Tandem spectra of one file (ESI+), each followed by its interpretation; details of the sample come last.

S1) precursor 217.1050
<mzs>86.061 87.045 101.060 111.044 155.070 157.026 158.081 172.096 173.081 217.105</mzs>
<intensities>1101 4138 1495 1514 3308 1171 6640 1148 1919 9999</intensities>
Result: Best ion formula, uncertain: C9H14N4NaO+. The call may need more than this one scan. Observed at 3.2 min.

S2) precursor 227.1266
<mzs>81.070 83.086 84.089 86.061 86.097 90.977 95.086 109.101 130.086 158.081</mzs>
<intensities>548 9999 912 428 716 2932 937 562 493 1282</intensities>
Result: [M+H]+ of C12H18O4; a weak lead is 1,6-Bis(acryloyloxy)hexane, C=CC(=O)OCCCCCCOC(=O)C=C or something close to it. Observed at 3.2 min.
Ranked candidates for C12H18O4 [M+H]+: 1,6-Bis(acryloyloxy)hexane, C=CC(=O)OCCCCCCOC(=O)C=C 0.45; (3-methyl-5-prop-2-enoyloxypentyl) prop-2-enoate, C=CC(=O)OCCC(C)CCOC(=O)C=C 0.08; 5-prop-2-enoyloxyhexyl prop-2-enoate, C=CC(=O)OCCCCC(C)OC(=O)C=C 0.04; 2-prop-2-enoyloxyhexyl prop-2-enoate, C=CC(=O)OCC(CCCC)OC(=O)C=C 0.04; something else 0.39

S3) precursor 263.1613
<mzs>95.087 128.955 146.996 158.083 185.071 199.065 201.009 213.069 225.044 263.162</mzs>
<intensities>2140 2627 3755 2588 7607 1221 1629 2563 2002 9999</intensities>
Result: Best ion formula, uncertain: C14H24NaO3+. The call may need more than this one scan. Observed at 3.2 min.

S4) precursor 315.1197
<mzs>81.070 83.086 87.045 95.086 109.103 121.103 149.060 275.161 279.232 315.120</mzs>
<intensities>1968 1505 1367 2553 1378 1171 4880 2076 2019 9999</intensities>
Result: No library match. No confident formula. Low-mass fragments fit 95.086 C7H11+, 87.045 C4H7O2+, 83.086 C6H11+, 81.070 C6H9+. Observed at 3.2 min.

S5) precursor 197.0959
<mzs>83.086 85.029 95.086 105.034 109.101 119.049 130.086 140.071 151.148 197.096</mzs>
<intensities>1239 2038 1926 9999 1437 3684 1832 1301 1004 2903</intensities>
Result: Ion C14H13O+, likely [M+H]+ of C14H12O; structure open. Observed at 3.2 min.

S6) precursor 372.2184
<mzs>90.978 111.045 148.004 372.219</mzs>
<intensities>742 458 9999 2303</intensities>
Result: Ion C17H35NNaO4S+, likely [M+Na]+ of C17H35NO4S; structure open. Observed at 3.3 min.
Ranked candidates for C17H35NO4S [M+Na]+: 2-(pentadecanoylamino)ethanesulfonic acid, CCCCCCCCCCCCCCC(=O)NCCS(=O)(=O)O (in silico) 0.17; something else 0.83

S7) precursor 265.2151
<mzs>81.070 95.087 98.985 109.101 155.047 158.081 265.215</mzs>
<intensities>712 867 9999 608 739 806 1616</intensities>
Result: Best ion formula, uncertain: C17H29O2+. The call may need more than this one scan. Much of the strong signal is not assigned to this ion. Observed at 3.3 min.

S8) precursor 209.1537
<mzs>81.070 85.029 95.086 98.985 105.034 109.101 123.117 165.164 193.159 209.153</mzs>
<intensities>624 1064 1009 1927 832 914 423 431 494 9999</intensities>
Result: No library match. No confident formula. Mass differences fit CO2 to 165.164. Low-mass fragments fit 165.164 C12H21+, 123.117 C9H15+, 109.101 C8H13+, 95.086 C7H11+, 85.029 C4H5O2+, 81.070 C6H9+. Observed at 3.4 min.

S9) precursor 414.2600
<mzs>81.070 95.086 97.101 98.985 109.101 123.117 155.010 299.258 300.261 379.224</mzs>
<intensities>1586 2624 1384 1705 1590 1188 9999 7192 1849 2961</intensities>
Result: Tentatively the lipid LPA 15:0 (C18H37O7P, [M+NH4]+). Observed at 3.4 min.

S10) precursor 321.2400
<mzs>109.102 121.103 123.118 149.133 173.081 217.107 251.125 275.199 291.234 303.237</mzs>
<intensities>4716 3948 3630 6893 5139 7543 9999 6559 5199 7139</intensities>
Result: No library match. No confident formula. Mass differences fit C2H6O to 275.199. Observed at 3.4 min.

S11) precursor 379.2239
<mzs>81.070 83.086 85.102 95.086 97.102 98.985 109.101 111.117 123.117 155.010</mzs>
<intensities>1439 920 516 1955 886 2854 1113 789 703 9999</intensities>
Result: Tentatively the lipid LPA 15:0 (C18H37O7P, [M+H-H2O]+). This ion alone may not settle the call. Observed at 3.4 min.

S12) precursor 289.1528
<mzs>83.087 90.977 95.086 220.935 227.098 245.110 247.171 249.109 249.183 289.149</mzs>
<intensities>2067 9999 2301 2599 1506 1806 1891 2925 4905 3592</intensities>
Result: Composition C12H27NaO4P+; not identified further. This ion alone may not settle the call. Observed at 3.4 min.

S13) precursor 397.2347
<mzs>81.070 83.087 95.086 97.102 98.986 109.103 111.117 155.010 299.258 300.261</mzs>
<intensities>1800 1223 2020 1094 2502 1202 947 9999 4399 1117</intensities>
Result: Likely the lipid LPA 15:0 (C18H37O7P, [M+H]+). Observed at 3.4 min.

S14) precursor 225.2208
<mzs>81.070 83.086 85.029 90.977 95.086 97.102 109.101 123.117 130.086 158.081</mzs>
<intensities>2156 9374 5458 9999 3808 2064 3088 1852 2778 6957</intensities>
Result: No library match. No confident formula. Low-mass fragments fit 123.117 C9H15+, 109.101 C8H13+, 97.102 C7H13+, 95.086 C7H11+, 83.086 C6H11+, 81.070 C6H9+. Observed at 3.4 min.

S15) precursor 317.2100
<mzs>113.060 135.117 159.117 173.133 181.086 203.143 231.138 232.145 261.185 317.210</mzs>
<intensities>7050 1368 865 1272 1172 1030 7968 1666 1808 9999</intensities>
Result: Best ion formula, uncertain: C20H29O3+. The call may need more than this one scan. Observed at 3.5 min.

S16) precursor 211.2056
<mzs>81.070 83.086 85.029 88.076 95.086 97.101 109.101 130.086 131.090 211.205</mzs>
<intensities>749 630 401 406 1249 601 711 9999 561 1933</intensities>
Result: Ion C14H27O+, likely [M+H]+ of C14H26O; structure open. Much of the strong signal is not assigned to this ion. Observed at 3.5 min.

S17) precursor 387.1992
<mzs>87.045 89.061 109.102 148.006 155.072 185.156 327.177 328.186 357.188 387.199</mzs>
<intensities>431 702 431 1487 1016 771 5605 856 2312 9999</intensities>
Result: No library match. No confident formula. Mass differences fit CH2O to 357.188, C2H4O2 to 327.177. Observed at 3.5 min.

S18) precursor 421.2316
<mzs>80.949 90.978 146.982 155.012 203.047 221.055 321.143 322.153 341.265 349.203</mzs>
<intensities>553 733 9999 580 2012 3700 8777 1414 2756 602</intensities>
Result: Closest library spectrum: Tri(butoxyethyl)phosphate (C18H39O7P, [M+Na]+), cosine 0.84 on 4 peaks; too weak to name it. Ranked ion formulas (unconfirmed): C18H39NaO7P+, score 0.59. If right, neutral C18H39O7P, [M+Na]+. If C18H39NaO7P+: main product ions: 341.265 C18H38NaO4+, 321.143 C12H27NaO6P+, 221.055 C6H15NaO5P+, 146.982 C2H5NaO4P+. Mass differences fit HPO3 to 341.265. Observed at 3.5 min.

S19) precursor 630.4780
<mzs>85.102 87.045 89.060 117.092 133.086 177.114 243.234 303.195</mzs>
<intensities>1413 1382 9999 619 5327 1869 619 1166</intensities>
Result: [M+NH4]+ of C31H64O11; a weak lead is CCCCCCCCCCCOCCOCCOCCOCCOCCOCCOCCOCCOCCOCCO or something close to it. Observed at 3.6 min.
Ranked candidates for C31H64O11 [M+NH4]+: CCCCCCCCCCCOCCOCCOCCOCCOCCOCCOCCOCCOCCOCCO 0.57; something else 0.43

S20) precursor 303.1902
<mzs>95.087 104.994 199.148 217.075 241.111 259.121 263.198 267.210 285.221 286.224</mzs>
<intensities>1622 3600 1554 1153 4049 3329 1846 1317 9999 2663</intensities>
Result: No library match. No confident formula. Observed at 3.6 min.

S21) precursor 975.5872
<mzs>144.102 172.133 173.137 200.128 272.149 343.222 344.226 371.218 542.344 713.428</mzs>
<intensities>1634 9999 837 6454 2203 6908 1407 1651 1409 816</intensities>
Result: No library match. No confident formula. Low-mass fragments fit 172.133 C9H18NO2+, 144.102 C7H14NO2+. Observed at 3.6 min.

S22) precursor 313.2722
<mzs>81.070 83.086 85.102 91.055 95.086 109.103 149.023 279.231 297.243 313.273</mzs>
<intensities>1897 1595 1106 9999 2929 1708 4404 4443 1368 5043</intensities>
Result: Tentatively the lipid MG 16:0 (C19H38O4, [M+H-H2O]+). A better scan would help confirm this. Observed at 3.6 min.

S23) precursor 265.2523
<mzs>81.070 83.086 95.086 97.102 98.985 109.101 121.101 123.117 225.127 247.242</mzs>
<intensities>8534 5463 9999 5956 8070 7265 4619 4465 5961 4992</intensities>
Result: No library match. No confident formula. Mass differences fit H2O to 247.242. Low-mass fragments fit 123.117 C9H15+, 121.101 C9H13+, 109.101 C8H13+, 97.102 C7H13+, 95.086 C7H11+, 83.086 C6H11+, 81.070 C6H9+. Observed at 3.7 min.

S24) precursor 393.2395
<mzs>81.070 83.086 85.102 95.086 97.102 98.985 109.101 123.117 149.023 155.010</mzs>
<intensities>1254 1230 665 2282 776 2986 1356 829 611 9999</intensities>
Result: Main product ions: 155.010 C3H8O5P+, 98.985 H4O4P+. Best ion formula, uncertain: C19H38O6P+. Observed at 3.7 min.
Ranked candidates for C19H37O6P [M+H]+: CPA(16:0/0:0), CCCCCCCCCCCCCCCC(=O)OCC1COP(=O)(O)O1 0.44; something else 0.56

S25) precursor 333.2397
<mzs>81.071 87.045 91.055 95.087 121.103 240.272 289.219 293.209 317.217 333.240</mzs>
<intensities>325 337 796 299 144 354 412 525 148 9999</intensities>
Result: Composition C19H34NaO3+; not identified further. This ion alone may not settle the call. Observed at 3.7 min.

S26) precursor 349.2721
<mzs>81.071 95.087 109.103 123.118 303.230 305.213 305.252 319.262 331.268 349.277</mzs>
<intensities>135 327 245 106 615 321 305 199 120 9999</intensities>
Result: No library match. No confident formula. Mass differences fit CH2O to 319.262, C2H6O to 303.230. Observed at 3.7 min.

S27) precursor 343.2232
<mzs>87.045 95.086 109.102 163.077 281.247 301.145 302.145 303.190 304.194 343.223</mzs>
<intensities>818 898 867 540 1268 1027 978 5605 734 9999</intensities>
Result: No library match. Ranked ion formulas (unconfirmed): C17H31N2O5+, score 0.09. Low-mass fragments fit 109.102 C8H13+, 95.086 C7H11+, 87.045 C4H7O2+. Observed at 3.7 min.

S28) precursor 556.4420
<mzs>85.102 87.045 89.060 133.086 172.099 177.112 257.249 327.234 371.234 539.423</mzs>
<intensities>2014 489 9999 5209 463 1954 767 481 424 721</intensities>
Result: Assigned ions: 133.086 C6H13O3+, 89.060 C4H9O2+. [M+NH4]+ of C28H58O9; a weak lead is Octaethylene glycol monododecyl ether, CCCCCCCCCCCCOCCOCCOCCOCCOCCOCCOCCOCCO or something close to it. Observed at 3.8 min.
Ranked candidates for C28H58O9 [M+NH4]+: Octaethylene glycol monododecyl ether, CCCCCCCCCCCCOCCOCCOCCOCCOCCOCCOCCOCCO 0.57; something else 0.43

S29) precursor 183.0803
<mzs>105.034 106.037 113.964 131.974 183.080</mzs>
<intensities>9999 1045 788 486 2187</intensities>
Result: Likely Benzophenone, O=C(c1ccccc1)c1ccccc1 or a close isomer (C13H10O, [M+H]+). Observed at 3.8 min.
Ranked candidates for C13H10O [M+H]+: Benzophenone, O=C(c1ccccc1)c1ccccc1 0.39; something else 0.61

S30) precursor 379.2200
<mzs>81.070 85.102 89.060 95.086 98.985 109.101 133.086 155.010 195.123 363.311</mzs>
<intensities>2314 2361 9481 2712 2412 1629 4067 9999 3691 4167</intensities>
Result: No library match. No confident formula. Low-mass fragments fit 133.086 C6H13O3+, 109.101 C8H13+, 95.086 C7H11+, 89.060 C4H9O2+, 85.102 C6H13+, 81.070 C6H9+. Commonly read as 133.086 (polyethylene glycol unit), 89.060 (polyethylene glycol unit), though other structures fit. Observed at 3.8 min.

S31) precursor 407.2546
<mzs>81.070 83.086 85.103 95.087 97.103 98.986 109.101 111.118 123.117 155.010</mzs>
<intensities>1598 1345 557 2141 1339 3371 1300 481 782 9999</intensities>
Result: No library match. No confident formula. Low-mass fragments fit 123.117 C9H15+, 109.101 C8H13+, 83.086 C6H11+, 81.070 C6H9+. Observed at 3.8 min.

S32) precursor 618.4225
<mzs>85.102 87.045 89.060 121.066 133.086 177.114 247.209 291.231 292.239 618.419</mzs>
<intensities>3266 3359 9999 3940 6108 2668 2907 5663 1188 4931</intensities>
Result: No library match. No confident formula. Low-mass fragments fit 133.086 C6H13O3+, 89.060 C4H9O2+. Commonly read as 133.086 (polyethylene glycol unit), 89.060 (polyethylene glycol unit), though other structures fit. Observed at 3.9 min.

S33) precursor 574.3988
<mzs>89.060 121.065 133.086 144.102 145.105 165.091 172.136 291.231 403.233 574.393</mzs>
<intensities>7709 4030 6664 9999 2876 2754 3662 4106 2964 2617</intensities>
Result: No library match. No confident formula. Low-mass fragments fit 144.102 C7H14NO2+, 133.086 C6H13O3+, 121.065 C8H9O+, 89.060 C4H9O2+. Commonly read as 133.086 (polyethylene glycol unit), 89.060 (polyethylene glycol unit), though other structures fit. Observed at 3.9 min.

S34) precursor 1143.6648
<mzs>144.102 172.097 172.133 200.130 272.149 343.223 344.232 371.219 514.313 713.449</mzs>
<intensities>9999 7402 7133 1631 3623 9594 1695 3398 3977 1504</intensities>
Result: Best ion formula, uncertain: C55H95N6O19+. Observed at 3.9 min.

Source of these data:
Organism or sample type: Rothia sp.
MS platform: Q-Exactive
Preparation in this study: Methanol extracts of Rothia isolates analysed by non-targeted LC-MS/MS on a Q-Exactive.
Sample metadata: strain: isolate 4; extract: methanol
Project: Rothia Isolates
